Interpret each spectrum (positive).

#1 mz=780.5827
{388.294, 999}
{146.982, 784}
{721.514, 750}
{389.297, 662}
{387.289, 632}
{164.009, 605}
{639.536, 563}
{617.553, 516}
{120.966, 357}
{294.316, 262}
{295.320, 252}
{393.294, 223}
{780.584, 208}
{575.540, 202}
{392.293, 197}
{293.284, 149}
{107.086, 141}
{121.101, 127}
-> Low-mass fragments fit 121.101 C9H13+, 107.086 C8H11+. Elutes at 1327 s.

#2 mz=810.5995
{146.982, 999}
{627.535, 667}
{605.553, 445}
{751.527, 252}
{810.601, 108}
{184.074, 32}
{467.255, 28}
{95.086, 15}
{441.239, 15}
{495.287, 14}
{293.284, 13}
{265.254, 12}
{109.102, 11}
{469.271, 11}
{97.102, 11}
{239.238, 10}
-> Composition C44H86NNaO8P+; not identified further. A better scan would help confirm this. Elutes at 1330 s.
Assigned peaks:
146.982: C2H5NaO4P+
605.553: C39H73O4+
751.527: C41H77NaO8P+
810.601: C44H86NNaO8P+ (precursor)

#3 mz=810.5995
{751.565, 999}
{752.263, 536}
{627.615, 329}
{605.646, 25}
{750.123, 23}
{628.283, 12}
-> Composition C44H86NNaO8P+; not identified further. A better scan would help confirm this. Elutes at 1330 s.

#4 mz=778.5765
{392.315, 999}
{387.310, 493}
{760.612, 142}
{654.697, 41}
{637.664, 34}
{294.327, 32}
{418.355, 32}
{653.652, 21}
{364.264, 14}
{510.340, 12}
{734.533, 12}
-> Composition C45H81NO7P+; not identified further. A better scan would help confirm this. Elutes at 1333 s.

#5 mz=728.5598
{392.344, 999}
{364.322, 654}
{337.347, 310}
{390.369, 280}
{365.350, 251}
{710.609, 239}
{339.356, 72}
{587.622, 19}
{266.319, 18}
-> Tentative composition C41H79NO7P+. Likely class: Glycerophospholipids. A better scan would help confirm this. Elutes at 1336 s.
Assigned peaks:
337.347: C23H45O+
364.322: C23H42NO2+

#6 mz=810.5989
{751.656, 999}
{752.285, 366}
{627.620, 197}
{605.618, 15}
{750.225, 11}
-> Tentative composition C44H86NNaO8P+. A better scan would help confirm this. Some main peaks are unassigned, so the spectrum may be mixed. Elutes at 1338 s.

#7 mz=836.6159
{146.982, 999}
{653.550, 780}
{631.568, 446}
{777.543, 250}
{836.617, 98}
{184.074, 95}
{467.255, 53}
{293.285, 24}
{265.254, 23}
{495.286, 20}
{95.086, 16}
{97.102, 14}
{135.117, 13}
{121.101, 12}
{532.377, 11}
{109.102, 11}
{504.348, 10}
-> C46H88NNaO8P+; most likely C46H88NO8P as [M+Na]+. No structure assigned. Likely class: Glycerophospholipids. A better scan would help confirm this. Elutes at 1339 s.
Assigned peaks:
146.982: C2H5NaO4P+
467.255: C23H41NaO6P+
631.568: C41H75O4+
777.543: C43H79NaO8P+
836.617: C46H88NNaO8P+ (precursor)

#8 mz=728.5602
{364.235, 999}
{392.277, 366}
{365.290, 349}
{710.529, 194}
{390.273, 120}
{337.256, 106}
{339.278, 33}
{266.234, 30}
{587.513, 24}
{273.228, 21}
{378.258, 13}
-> Tentative composition C41H79NO7P+. Elutes at 1347 s.

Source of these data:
Sample origin: Homo sapiens
Mass spectrometer: LTQ Orbitrap Velos
Preparation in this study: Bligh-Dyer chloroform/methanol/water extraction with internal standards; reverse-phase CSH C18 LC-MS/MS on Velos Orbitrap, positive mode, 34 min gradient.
Strain: HEK293T
Material: cells
Time: 48 h
Treatment: viral protein orf6 plasmid
Study: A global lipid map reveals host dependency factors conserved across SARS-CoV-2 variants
